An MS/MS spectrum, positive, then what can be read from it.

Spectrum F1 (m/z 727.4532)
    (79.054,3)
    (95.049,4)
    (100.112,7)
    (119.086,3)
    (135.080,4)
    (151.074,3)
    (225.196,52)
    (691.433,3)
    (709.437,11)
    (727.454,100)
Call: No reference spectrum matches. Tentative formulas, best first: C41H63N2O9+ (score 0.14, explains 84%). Low-mass fragments fit 135.080 C9H11O+, 119.086 C9H11+, 100.112 C6H14N+, 95.049 C6H7O+, 79.054 C6H7+. tR 8.4 min.

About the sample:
Source given for the study: Ocean Environmental Samples
Acquired on: Q Exactive
Method: Q Exactive
Title: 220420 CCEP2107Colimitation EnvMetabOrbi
Keywords: Ocean
